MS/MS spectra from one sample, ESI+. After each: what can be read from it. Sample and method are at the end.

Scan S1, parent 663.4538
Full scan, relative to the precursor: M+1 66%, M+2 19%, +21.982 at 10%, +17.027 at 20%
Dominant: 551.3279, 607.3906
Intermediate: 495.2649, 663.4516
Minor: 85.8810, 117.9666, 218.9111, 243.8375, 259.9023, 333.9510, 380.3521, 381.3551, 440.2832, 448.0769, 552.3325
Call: [M+H]+ of C42H63O4P, probably Tris(2,4-di-tert-butylphenyl)phosphate, CC(C)(C)c1ccc(OP(=O)(Oc2ccc(C(C)(C)C)cc2C(C)(C)C)Oc2ccc(C(C)(C)C)cc2C(C)(C)C)c(C(C)(C)C)c1. Likely class: Organic phosphoric acids and derivatives. Elutes at 10.6 min. Collision energy 23.
Ranked candidates for C42H63O4P [M+H]+: 78% Tris(2,4-di-tert-butylphenyl)phosphate, CC(C)(C)c1ccc(OP(=O)(Oc2ccc(C(C)(C)C)cc2C(C)(C)C)Oc2ccc(C(C)(C)C)cc2C(C)(C)C)c(C(C)(C)C)c1; 22% something else
Annotated peaks: 495.2649: C30H40O4P+ (C12H24 lost); 551.3279: C34H48O4P+ (C8H16 lost); 607.3906: C38H56O4P+ (C4H8 lost); 663.4516: precursor

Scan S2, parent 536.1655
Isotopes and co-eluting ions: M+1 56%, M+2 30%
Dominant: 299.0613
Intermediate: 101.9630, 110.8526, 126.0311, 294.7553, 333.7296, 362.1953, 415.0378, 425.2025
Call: Reads as siloxane background ion. A better scan would help confirm this. Elutes at 10.6 min. Collision energy 23.

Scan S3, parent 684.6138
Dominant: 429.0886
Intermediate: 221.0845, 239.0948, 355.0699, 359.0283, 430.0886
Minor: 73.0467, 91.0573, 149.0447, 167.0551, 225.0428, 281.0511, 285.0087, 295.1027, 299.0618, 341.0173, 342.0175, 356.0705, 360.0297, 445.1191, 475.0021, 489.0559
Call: Reads as siloxane background ion. The spectrum may be mixed. Elutes at 10.6 min. Collision energy 23.

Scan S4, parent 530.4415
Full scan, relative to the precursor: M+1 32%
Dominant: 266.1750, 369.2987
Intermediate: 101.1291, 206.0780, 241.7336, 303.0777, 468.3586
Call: Tentative composition C30H60NO6+. Elutes at 10.6 min. Collision energy 23.
Annotated peaks: 266.1750: C15H24NO3+; 369.2987: C22H41O4+ (C8H19NO2 lost)

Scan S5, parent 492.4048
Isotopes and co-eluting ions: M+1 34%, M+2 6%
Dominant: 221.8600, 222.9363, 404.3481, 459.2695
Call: Tentative composition C30H54NO4+. A better scan would help confirm this. Much of the strong signal is not assigned to this ion. Elutes at 10.6 min. Collision energy 23.

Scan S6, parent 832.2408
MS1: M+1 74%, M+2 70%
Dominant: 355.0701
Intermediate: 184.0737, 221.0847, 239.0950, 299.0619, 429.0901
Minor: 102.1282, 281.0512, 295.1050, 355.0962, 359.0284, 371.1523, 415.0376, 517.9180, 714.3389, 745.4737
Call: Reads as siloxane background ion. Elutes at 10.6 min. Collision energy 23.

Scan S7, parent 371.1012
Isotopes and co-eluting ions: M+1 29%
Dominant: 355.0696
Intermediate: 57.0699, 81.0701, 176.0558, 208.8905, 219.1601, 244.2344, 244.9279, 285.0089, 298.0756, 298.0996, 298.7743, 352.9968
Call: Unknown. Elutes at 10.6 min. Collision energy 23.

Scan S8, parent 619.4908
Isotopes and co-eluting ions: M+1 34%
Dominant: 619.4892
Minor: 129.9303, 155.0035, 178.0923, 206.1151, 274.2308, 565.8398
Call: Ion formula C36H68NaO6+; adduct and structure open. This ion alone may not settle the call. Elutes at 10.7 min. Collision energy 23.

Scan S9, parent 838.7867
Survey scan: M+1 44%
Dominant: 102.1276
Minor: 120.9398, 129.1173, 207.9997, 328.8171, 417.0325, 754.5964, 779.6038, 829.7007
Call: Tentative composition C52H104NO6+. Elutes at 10.7 min. Collision energy 23.

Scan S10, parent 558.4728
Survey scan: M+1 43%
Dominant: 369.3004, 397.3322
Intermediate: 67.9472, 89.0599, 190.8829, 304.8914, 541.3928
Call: Tentative composition C32H64NO6+. Elutes at 10.7 min. Collision energy 23.
Annotated peaks: 369.3004: C22H41O4+ (C10H23NO2 lost); 397.3322: C24H45O4+ (C8H19NO2 lost)

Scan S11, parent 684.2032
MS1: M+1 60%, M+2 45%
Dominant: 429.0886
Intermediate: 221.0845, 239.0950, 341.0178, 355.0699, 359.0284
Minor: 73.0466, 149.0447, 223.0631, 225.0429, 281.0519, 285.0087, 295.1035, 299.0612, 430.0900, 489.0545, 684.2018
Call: Reads as siloxane background ion. Elutes at 10.7 min. Collision energy 23.

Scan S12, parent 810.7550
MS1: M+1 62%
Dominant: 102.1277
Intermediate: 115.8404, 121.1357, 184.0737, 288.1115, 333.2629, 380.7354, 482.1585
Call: Tentative composition C50H100NO6+. Elutes at 10.7 min. Collision energy 23.
Annotated peaks: 102.1277: C6H16N+; 184.0737: C9H12O4+•; 333.2629: C18H37O5+

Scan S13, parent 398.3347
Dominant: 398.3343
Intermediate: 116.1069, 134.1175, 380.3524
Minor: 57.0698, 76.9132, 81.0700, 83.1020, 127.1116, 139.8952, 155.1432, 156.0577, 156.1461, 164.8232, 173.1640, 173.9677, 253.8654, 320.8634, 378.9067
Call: Ion formula C24H45O4+; adduct and structure open. What was isolated is the M+1 isotope of that ion. The spectrum may be mixed. Elutes at 10.7 min. Collision energy 23.

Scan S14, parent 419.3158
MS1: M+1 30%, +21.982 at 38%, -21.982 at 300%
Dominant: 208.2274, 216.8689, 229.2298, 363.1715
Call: Tentative composition C26H43O4+. A better scan would help confirm this. Much of the strong signal is not assigned to this ion. Elutes at 10.7 min. Collision energy 23.

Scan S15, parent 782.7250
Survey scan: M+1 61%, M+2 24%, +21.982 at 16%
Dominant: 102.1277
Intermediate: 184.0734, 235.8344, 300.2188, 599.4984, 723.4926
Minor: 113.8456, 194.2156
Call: Tentative composition C48H96NO6+. A better scan would help confirm this. Elutes at 10.7 min. Collision energy 23.
Annotated peaks: 184.0734: C9H12O4+•

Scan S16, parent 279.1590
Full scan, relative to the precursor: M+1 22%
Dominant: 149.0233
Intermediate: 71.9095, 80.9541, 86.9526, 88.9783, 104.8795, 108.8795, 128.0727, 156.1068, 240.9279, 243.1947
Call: C16H23O4+; most likely C16H22O4 as [M+H]+. No structure assigned. Elutes at 10.7 min. Collision energy 23.

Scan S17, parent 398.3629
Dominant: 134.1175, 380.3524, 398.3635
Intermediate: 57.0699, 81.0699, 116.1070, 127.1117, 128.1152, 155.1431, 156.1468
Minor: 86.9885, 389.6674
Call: A weak lead: FA 18:1 amide of diisopropanolamine, C24H47NO3, [M+H]+. The spectrum may be mixed. Elutes at 10.7 min. Collision energy 23.
Annotated peaks: 57.0699: C4H9+; 81.0699: C6H9+; 116.1070: C6H14NO+; 127.1117: C8H15O+; 134.1175: C6H16NO2+; 155.1431: C10H19O+; 380.3524: C24H46NO2+ (H2O lost); 398.3635: precursor

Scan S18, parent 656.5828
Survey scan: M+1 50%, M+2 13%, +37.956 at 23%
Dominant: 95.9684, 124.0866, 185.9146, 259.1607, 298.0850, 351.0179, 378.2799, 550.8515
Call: Tentative composition C39H78NO6+. A better scan would help confirm this. Much of the strong signal is not assigned to this ion. Elutes at 10.7 min. Collision energy 23.

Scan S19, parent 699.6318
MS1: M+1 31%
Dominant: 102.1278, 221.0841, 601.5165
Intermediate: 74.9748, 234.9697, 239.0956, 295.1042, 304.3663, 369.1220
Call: Tentative composition C42H84NO6+. What was isolated is the M+1 isotope of that ion. Elutes at 10.7 min. Collision energy 23.

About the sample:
Organism: Homo sapiens
Mass spectrometer: Thermo Orbitrap Exploris 240
Treatment: mock infection
Material: cultured fibroblast cells
Time: 24 hours post infection
Strain: HFF-hTERT fibroblasts
Sample: infection status: Uninfected; chromatography: Reversed phase; Phenomenex Kinetex C18 (100 x 2.1mm,2.6um)
Project: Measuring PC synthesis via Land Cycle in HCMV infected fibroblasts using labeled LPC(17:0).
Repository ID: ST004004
